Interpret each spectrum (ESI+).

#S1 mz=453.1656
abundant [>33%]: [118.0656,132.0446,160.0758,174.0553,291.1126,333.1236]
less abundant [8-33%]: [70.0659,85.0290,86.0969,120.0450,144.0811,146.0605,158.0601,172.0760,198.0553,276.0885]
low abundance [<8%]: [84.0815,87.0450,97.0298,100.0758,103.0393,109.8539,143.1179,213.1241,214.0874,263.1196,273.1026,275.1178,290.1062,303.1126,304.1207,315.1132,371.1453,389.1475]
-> Ion formula probably C24H25N2O7+. Estimated probability 0.59. RT 8.3 min.
Peak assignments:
70.0659 C4H8N+
84.0815 C5H10N+
85.0290 C4H5O2+
86.0969 C5H12N+
97.0298 C5H5O2+
103.0393 C4H7O3+
118.0656 C8H8N+
120.0450 C7H6NO+
132.0446 C8H6NO+
143.1179 C7H15N2O+
144.0811 C10H10N+
146.0605 C9H8NO+
158.0601 C10H8NO+
160.0758 C10H10NO+
172.0760 C11H10NO+
174.0553 C10H8NO2+
198.0553 C12H8NO2+
213.1241 C10H17N2O3+
214.0874 C13H12NO2+
263.1196 C17H15N2O+
273.1026 C18H13N2O+
276.0885 C14H14NO5+
315.1132 C20H15N2O2+

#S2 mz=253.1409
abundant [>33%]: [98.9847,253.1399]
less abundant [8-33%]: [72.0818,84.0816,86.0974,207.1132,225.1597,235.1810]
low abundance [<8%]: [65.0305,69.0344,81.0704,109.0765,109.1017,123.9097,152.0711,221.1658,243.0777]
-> By mass alone: 109.1017 C8H13+, 109.0765 C6H9N2+, 84.0816 C5H10N+, 81.0704 C6H9+. Commonly read as 84.0816 (lysine or pipecolate immonium), though other structures fit. RT 8.4 min.

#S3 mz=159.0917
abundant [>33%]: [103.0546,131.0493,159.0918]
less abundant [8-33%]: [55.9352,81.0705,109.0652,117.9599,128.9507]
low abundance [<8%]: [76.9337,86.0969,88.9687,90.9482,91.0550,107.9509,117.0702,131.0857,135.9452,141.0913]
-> The ion is C10H11N2+. Another ion of the same compound would help confirm this. RT 8.4 min.

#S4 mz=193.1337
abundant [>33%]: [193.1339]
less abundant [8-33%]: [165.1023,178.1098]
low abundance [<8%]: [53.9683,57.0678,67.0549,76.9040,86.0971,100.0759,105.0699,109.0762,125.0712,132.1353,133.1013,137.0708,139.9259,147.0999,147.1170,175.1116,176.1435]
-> Ion C11H17N2O+, likely [M+H]+ of C11H16N2O; structure open. Estimated probability 0.82. RT 8.3 min.
Peak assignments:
67.0549 C5H7+
86.0971 C5H12N+
100.0759 C5H10NO+
105.0699 C8H9+
109.0762 C6H9N2+
125.0712 C6H9N2O+
133.1013 C10H13+
137.0708 C7H9N2O+
165.1023 C9H13N2O+
193.1339 precursor

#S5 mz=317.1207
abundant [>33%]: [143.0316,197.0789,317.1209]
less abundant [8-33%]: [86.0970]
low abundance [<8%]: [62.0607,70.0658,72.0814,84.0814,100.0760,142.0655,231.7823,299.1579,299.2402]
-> By mass alone: 86.0970 C5H12N+, 84.0814 C5H10N+, 70.0658 C4H8N+, 62.0607 C2H8NO+. Commonly read as 86.0970 (leucine or isoleucine immonium), though other structures fit. RT 8.3 min.

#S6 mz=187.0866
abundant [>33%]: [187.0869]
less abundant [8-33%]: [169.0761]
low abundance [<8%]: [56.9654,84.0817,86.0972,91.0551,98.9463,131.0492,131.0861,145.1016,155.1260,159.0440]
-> Ion C11H11N2O+, likely [M+H]+ of C11H10N2O; structure open. RT 8.4 min.

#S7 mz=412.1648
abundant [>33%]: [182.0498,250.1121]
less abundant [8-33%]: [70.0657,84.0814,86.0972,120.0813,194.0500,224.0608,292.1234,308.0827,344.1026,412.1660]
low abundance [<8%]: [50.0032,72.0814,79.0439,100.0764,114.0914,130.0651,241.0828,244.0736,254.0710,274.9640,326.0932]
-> Ion C17H26N5O5S+, likely [M+H]+ of C17H25N5O5S; structure open. Estimated probability 0.82. RT 8.3 min.
Chance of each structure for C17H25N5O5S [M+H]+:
CSc1nc(NCC=C(C)C)c2ncn(C3OC(CO)C(O)C(O)C3O)c2n1 (in silico) (21%)
other (79%)
Peak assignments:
70.0657 C4H8N+
72.0814 C4H10N+
84.0814 C5H10N+
86.0972 C5H12N+
100.0764 C5H10NO+
114.0914 C6H12NO+
120.0813 C8H10N+
130.0651 C9H8N+
194.0500 C7H8N5S+
224.0608 C8H10N5OS+
241.0828 C10H13N2O5+
250.1121 C10H20NO4S+
254.0710 C9H12N5O2S+
308.0827 C12H14N5O3S+
326.0932 C12H16N5O4S+
412.1660 precursor

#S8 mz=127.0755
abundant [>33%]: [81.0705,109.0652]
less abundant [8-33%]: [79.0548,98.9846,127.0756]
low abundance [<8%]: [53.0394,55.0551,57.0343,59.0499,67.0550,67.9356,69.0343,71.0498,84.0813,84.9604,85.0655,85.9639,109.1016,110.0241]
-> Ion C7H11O2+, likely [M+H]+ of C7H10O2; structure open. Estimated probability 0.88. RT 8.4 min.
Peak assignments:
57.0343 C3H5O+
67.0550 C5H7+
71.0498 C4H7O+
79.0548 C6H7+
81.0705 C6H9+
85.0655 C5H9O+
109.0652 C7H9O+
127.0756 precursor

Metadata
Species: Caenorhabditis elegans
Acquired on: Q Exactive HF
Sample metadata: method: MS2 acquisition: top5; genotype: glo-1 null mutant; material: spent medium (exo-metabolome)
Project: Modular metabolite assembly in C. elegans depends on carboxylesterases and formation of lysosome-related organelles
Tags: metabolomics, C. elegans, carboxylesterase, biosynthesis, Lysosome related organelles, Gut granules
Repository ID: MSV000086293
